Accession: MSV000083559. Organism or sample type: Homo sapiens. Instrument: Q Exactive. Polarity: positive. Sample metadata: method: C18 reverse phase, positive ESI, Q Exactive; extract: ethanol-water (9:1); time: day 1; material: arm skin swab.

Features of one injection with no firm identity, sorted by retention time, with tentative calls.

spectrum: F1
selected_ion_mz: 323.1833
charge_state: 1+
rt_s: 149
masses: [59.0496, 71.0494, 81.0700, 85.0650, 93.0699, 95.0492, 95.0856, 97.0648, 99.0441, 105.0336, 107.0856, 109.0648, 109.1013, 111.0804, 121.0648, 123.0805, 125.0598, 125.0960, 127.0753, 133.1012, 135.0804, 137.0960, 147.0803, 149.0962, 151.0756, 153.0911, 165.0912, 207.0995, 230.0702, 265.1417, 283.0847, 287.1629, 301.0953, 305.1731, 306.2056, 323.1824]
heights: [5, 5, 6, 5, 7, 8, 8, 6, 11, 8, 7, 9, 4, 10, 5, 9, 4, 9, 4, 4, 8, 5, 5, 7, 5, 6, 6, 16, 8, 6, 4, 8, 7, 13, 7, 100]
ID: Formula candidates: C16H28NaO5+ (score 0.30, explains 86%). Neutral losses: H2O to 305.1731, 2 H2O to 287.1629. By mass alone: 133.1012 C10H13+, 109.1013 C8H13+, 107.0856 C8H11+, 95.0856 C7H11+, 93.0699 C7H9+, 81.0700 C6H9+, 59.0496 C3H7O+.

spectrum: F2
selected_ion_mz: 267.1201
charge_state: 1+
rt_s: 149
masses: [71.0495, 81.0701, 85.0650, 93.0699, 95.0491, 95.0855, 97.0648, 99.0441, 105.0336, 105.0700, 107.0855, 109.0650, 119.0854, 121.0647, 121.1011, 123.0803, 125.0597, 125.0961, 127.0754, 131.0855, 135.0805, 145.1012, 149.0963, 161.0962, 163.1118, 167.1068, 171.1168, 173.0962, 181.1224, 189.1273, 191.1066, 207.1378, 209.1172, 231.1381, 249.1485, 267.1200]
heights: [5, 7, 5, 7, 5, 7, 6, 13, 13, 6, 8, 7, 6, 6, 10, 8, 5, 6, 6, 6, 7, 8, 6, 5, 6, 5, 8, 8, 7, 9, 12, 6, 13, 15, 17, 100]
ion: ["C4H7O+", "C6H9+", "C5H9O+", "C7H9+", "C6H7O+", "C7H11+", "C6H9O+", "C5H7O2+", "C7H5O+", "C8H9+", "C8H11+", "C7H9O+", "C9H11+", "C8H9O+", "C9H13+", "C8H11O+", "C7H9O2+", "C8H13O+", "C7H11O2+", "C10H11+", "C9H11O+", "C11H13+", "C10H13O+", "C11H13O+", "C11H15O+", "C10H15O2+", null, "C12H13O+", "C11H17O2+", null, "C12H15O2+", null, "C12H17O3+", null, null, "C12H20NaO5+ precursor"]
ID: Ion C12H20NaO5+, likely [M+Na]+ of C12H20O5; structure open. A better scan would help confirm this. Confidence 0.76.

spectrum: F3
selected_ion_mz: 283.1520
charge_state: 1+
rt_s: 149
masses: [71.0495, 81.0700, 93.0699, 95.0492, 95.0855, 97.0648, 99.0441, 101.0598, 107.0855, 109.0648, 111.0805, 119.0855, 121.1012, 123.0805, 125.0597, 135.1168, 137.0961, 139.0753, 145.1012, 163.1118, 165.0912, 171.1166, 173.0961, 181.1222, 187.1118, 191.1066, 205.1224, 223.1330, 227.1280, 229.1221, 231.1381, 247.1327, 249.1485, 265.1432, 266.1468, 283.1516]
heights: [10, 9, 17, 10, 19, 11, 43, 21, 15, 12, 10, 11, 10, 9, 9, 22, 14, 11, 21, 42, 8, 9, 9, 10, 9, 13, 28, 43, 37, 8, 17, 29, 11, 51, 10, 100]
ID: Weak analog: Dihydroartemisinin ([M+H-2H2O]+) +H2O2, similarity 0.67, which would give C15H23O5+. Formula candidates: C15H23O5+ (score 0.87, explains 100%). Under C15H23O5+: main product ions: 265.1432 C15H21O4+, 247.1327 C15H19O3+, 229.1221 C15H17O2+, 227.1280 C12H19O4+, 223.1330 C13H19O3+, 205.1224 C13H17O2+, 191.1066 C12H15O2+, 187.1118 C13H15O+, 181.1222 C11H17O2+, 173.0961 C12H13O+, 171.1166 C13H15+, 165.0912 C10H13O2+, 163.1118 C11H15O+, 145.1012 C11H13+, 139.0753 C8H11O2+, 137.0961 C9H13O+, 135.1168 C10H15+, 125.0597 C7H9O2+, 123.0805 C8H11O+, 121.1012 C9H13+, 119.0855 C9H11+, 111.0805 C7H11O+, 109.0648 C7H9O+, 107.0855 C8H11+, 101.0598 C5H9O2+, 99.0441 C5H7O2+, 97.0648 C6H9O+, 95.0855 C7H11+, 95.0492 C6H7O+, 93.0699 C7H9+, 81.0700 C6H9+, 71.0495 C4H7O+.

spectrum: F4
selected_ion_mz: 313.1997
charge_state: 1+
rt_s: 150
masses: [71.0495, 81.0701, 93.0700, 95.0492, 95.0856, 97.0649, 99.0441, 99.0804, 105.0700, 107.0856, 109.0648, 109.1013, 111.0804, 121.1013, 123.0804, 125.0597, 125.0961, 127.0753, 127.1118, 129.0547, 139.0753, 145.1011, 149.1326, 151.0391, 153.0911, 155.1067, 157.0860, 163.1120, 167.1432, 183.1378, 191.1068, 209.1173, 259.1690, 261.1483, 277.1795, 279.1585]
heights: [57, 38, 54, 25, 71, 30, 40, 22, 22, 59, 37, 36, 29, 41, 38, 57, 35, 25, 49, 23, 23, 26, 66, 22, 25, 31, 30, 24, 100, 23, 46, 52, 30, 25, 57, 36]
ion: ["C4H7O+", "C6H9+", "C7H9+", "C6H7O+", "C7H11+", "C6H9O+", "C5H7O2+", "C6H11O+", "C8H9+", "C8H11+", "C7H9O+", "C8H13+", "C7H11O+", "C9H13+", "C8H11O+", "C7H9O2+", "C8H13O+", "C7H11O2+", "C8H15O+", "C6H9O3+", "C8H11O2+", "C11H13+", "C11H17+", "C8H7O3+", "C9H13O2+", "C9H15O2+", "C8H13O3+", "C11H15O+", "C11H19O+", "C11H19O2+", null, "C12H17O3+", "C17H23O2+", "C16H21O3+", "C17H25O3+", "C16H23O4+"]
ID: Ion C17H29O5+, likely [M+H]+ of C17H28O5; structure open. Confidence 0.80.

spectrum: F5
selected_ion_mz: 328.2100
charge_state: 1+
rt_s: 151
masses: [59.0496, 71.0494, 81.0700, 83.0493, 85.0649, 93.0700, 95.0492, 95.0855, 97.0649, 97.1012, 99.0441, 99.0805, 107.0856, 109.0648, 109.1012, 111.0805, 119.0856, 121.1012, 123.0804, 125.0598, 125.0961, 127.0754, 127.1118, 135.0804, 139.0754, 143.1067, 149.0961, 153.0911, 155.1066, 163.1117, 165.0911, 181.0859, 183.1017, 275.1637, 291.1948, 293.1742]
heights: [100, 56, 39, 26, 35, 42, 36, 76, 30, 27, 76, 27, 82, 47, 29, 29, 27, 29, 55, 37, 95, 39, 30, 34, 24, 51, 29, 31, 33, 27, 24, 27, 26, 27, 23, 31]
ion: ["C3H7O+", "C4H7O+", "C6H9+", "C5H7O+", "C5H9O+", "C7H9+", "C6H7O+", "C7H11+", "C6H9O+", "C7H13+", "C5H7O2+", "C6H11O+", "C8H11+", "C7H9O+", "C8H13+", "C7H11O+", "C9H11+", "C9H13+", "C8H11O+", "C7H9O2+", "C8H13O+", "C7H11O2+", "C8H15O+", "C9H11O+", "C8H11O2+", "C8H15O2+", "C10H13O+", "C9H13O2+", "C9H15O2+", "C11H15O+", "C10H13O2+", "C10H13O3+", "C10H15O3+", "C17H23O3+", null, "C17H25O4+"]
ID: Best ion formula, uncertain: C17H30NO5+. This ion alone may not settle the call. Confidence 0.64.

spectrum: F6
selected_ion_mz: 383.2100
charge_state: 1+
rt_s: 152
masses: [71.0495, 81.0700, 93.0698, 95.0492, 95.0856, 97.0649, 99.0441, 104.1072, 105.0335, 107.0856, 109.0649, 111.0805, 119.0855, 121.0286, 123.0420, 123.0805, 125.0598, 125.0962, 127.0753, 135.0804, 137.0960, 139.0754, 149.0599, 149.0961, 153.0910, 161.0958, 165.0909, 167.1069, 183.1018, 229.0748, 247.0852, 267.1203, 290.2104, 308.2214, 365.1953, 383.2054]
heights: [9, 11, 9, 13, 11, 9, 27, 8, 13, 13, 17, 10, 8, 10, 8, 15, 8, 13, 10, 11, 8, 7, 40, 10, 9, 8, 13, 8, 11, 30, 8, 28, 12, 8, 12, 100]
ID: By mass alone: 119.0855 C9H11+, 107.0856 C8H11+, 104.1072 C5H14NO+, 95.0856 C7H11+, 93.0698 C7H9+, 81.0700 C6H9+, 71.0495 C4H7O+.

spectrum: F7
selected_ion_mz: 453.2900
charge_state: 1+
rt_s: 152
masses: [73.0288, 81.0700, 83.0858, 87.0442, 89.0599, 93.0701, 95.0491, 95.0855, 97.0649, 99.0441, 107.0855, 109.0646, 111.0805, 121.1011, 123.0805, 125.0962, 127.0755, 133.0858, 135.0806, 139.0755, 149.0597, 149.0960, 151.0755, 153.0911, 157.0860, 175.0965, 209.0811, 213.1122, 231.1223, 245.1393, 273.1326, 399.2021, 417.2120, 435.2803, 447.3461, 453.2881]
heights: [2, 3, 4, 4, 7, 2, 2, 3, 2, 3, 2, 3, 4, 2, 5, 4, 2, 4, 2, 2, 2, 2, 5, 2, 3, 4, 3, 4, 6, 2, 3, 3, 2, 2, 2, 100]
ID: Formula candidates: C22H47O5P2+ (score 0.13, explains 91%). Neutral losses: H2O to 435.2803. By mass alone: 121.1011 C9H13+, 107.0855 C8H11+, 95.0855 C7H11+, 93.0701 C7H9+, 89.0599 C4H9O2+, 87.0442 C4H7O2+, 83.0858 C6H11+, 81.0700 C6H9+, 73.0288 C3H5O2+.

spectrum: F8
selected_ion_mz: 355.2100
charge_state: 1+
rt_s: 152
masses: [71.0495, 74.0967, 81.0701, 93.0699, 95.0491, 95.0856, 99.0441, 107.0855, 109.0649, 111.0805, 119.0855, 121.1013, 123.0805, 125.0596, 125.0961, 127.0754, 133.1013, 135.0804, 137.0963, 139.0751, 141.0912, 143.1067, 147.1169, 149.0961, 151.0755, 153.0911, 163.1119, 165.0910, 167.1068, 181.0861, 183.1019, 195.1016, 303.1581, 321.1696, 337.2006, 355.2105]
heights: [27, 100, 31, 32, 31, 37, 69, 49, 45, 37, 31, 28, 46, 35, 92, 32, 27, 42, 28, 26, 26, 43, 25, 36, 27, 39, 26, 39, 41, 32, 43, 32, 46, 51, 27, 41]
ion: ["C4H7O+", null, "C6H9+", "C7H9+", "C6H7O+", "C7H11+", "C5H7O2+", "C8H11+", "C7H9O+", "C7H11O+", "C9H11+", "C9H13+", "C8H11O+", "C7H9O2+", "C8H13O+", "C7H11O2+", "C10H13+", "C9H11O+", "C9H13O+", "C8H11O2+", "C8H13O2+", "C8H15O2+", "C11H15+", "C10H13O+", "C9H11O2+", "C9H13O2+", "C11H15O+", "C10H13O2+", "C10H15O2+", "C10H13O3+", "C10H15O3+", "C11H15O3+", "C18H23O4+", "C18H25O5+", "C19H29O5+", "C19H31O6+ precursor"]
ID: Best ion formula, uncertain: C19H31O6+. A better scan would help confirm this. Confidence 0.67.

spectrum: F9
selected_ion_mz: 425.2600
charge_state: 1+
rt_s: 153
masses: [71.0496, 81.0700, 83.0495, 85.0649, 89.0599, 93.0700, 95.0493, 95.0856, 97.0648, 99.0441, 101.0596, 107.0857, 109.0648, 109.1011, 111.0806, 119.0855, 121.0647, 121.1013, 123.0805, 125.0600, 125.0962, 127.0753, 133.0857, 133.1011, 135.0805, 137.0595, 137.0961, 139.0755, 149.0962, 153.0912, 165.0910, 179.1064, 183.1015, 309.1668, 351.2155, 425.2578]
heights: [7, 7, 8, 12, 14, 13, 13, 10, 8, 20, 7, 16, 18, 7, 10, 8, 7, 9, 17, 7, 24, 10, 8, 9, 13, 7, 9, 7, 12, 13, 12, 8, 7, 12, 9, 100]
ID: By mass alone: 133.1011 C10H13+, 125.0600 C7H9O2+, 121.1013 C9H13+, 119.0855 C9H11+, 109.1011 C8H13+, 107.0857 C8H11+, 95.0856 C7H11+, 93.0700 C7H9+, 89.0599 C4H9O2+, 83.0495 C5H7O+, 81.0700 C6H9+, 71.0496 C4H7O+.

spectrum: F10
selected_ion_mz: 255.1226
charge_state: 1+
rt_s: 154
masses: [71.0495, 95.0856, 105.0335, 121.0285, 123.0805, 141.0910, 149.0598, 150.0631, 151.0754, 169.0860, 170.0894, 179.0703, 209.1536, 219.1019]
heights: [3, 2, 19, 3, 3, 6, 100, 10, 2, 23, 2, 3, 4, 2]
ion: [null, null, "C7H5O+", null, null, "C8H13O2+", "C9H9O2+", null, null, "C9H13O3+", null, null, null, null]
ID: Tentatively 2-[2-(2-hydroxyethoxy)ethoxy]ethyl benzoate, O=C(OCCOCCOCCO)c1ccccc1 (C13H18O5, [M+H]+). Confidence 0.62.
Chance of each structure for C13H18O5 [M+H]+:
- 2-[2-(2-hydroxyethoxy)ethoxy]ethyl benzoate, O=C(OCCOCCOCCO)c1ccccc1 62%
- other 38%

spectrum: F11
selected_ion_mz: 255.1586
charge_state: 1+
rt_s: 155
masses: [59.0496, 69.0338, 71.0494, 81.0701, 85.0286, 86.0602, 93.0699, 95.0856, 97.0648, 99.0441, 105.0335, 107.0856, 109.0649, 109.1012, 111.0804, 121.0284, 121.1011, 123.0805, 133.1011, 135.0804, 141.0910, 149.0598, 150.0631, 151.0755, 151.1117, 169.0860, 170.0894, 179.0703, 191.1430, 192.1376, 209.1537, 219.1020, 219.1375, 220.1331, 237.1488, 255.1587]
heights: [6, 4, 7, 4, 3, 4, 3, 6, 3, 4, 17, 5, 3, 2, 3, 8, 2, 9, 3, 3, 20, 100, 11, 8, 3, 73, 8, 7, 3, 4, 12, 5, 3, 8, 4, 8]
ion: ["C3H7O+", null, "C4H7O+", null, null, null, null, "C7H11+", null, null, "C7H5O+", "C8H11+", null, null, null, "C7H5O2+", null, "C8H11O+", null, null, "C8H13O2+", null, null, "C9H11O2+", null, "C9H13O3+", null, null, null, null, "C13H21O2+", null, null, null, null, "C14H23O4+ precursor"]
ID: Ion C14H23O4+, likely [M+H]+ of C14H22O4; structure open. Confidence 0.97.

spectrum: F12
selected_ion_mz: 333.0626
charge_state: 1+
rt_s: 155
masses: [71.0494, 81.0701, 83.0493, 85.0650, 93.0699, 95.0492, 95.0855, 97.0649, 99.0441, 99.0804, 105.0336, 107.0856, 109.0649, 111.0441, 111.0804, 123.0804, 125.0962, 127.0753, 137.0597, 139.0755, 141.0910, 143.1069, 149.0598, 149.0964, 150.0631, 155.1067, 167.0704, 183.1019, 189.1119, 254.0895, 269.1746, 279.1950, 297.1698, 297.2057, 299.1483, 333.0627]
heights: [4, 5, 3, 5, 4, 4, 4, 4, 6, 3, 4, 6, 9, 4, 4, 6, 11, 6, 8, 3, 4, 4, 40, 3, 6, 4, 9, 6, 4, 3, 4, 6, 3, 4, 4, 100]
ion: ["C4H7O+", "C6H9+", "C5H7O+", "C5H9O+", "C7H9+", "C6H7O+", "C7H11+", "C6H9O+", "C5H7O2+", "C6H11O+", "C7H5O+", "C8H11+", "C7H9O+", "C6H7O2+", "C7H11O+", "C8H11O+", "C8H13O+", "C7H11O2+", "C8H9O2+", "C8H11O2+", "C8H13O2+", null, "C9H9O2+", "C10H13O+", null, null, "C9H11O3+", "C11H14NNa+•", null, "C12H13N3NaO2+", null, null, null, null, null, "C12H14N4NaO4S+ precursor"]
ID: [M+Na]+ of C12H14N4O4S; a weak lead is Sulfadimethoxine, COc1cc(NS(=O)(=O)c2ccc(N)cc2)nc(OC)n1 or something close to it. This ion alone may not settle the call. Confidence 0.68.

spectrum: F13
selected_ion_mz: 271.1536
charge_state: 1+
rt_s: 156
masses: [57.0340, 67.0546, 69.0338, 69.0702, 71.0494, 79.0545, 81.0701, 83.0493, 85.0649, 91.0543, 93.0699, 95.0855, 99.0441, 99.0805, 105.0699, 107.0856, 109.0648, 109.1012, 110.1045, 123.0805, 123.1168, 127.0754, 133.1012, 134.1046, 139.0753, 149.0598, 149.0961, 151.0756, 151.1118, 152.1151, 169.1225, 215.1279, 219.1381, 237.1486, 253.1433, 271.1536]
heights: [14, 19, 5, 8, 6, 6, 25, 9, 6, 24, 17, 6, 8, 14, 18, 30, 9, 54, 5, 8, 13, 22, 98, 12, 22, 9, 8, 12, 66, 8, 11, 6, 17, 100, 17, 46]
ion: ["C3H5O+", "C5H7+", "C4H5O+", "C5H9+", "C4H7O+", "C6H7+", "C6H9+", "C5H7O+", "C5H9O+", "C7H7+", "C7H9+", "C7H11+", "C5H7O2+", "C6H11O+", "C8H9+", "C8H11+", "C7H9O+", "C8H13+", null, "C8H11O+", "C9H15+", "C7H11O2+", "C10H13+", null, "C8H11O2+", "C9H9O2+", "C10H13O+", "C9H11O2+", "C10H15O+", null, "C10H17O2+", "C11H19O4+", null, null, "C14H21O4+", "C14H23O5+ precursor"]
ID: Best ion formula, uncertain: C14H23O5+. A better scan would help confirm this. Confidence 0.71.

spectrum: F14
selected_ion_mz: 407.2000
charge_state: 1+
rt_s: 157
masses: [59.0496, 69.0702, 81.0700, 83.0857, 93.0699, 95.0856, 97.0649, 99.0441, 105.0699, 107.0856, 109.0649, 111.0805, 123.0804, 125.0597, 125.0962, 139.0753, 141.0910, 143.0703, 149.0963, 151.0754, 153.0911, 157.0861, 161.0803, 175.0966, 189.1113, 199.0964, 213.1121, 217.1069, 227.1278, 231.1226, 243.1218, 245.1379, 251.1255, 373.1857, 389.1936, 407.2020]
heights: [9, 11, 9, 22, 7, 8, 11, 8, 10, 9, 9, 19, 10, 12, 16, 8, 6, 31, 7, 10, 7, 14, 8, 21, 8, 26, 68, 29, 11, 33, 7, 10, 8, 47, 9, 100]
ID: By mass alone: 107.0856 C8H11+, 105.0699 C8H9+, 95.0856 C7H11+, 93.0699 C7H9+, 83.0857 C6H11+, 81.0700 C6H9+, 69.0702 C5H9+, 59.0496 C3H7O+.

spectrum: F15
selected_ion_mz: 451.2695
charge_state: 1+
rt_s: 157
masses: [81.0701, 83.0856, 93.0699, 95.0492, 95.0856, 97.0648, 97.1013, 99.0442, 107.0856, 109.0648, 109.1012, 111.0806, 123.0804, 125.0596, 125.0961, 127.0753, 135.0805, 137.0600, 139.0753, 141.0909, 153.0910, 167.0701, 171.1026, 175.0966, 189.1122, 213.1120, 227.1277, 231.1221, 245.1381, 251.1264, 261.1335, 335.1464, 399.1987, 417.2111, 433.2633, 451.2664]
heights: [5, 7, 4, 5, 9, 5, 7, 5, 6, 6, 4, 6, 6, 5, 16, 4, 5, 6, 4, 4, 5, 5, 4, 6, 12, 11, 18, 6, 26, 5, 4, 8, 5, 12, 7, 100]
ion: ["C6H9+", "C6H11+", "C7H9+", "C6H7O+", "C7H11+", "C6H9O+", "C7H13+", "C5H7O2+", "C8H11+", "C7H9O+", "C8H13+", "C7H11O+", "C8H11O+", "C7H9O2+", "C8H13O+", "C7H11O2+", "C9H11O+", "C8H9O2+", "C8H11O2+", "C8H13O2+", "C9H13O2+", "C9H11O3+", "C9H15O3+", "C8H15O4+", "C9H17O4+", "C11H17O4+", "C12H19O4+", "C11H19O5+", "C12H21O5+", "C14H19O4+", "C12H21O6+", null, null, null, null, "C25H39O7+ precursor"]
ID: Best ion formula, uncertain: C25H39O7+. A better scan would help confirm this. Confidence 0.75.

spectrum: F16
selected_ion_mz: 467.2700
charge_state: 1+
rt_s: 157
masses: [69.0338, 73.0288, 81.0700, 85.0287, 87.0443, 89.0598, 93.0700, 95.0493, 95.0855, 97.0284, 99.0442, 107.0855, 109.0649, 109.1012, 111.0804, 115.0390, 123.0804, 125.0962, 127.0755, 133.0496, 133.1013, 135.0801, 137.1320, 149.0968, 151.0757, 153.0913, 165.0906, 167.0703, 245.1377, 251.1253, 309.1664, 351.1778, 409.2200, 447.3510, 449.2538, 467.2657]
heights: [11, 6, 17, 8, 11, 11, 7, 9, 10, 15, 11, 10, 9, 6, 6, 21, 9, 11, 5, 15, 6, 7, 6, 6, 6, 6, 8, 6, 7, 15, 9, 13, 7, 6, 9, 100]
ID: By mass alone: 149.0968 C10H13O+, 137.1320 C10H17+, 133.1013 C10H13+, 115.0390 C5H7O3+, 109.1012 C8H13+, 107.0855 C8H11+, 95.0855 C7H11+, 93.0700 C7H9+, 89.0598 C4H9O2+, 87.0443 C4H7O2+, 85.0287 C4H5O2+, 81.0700 C6H9+, 73.0288 C3H5O2+, 69.0338 C4H5O+.
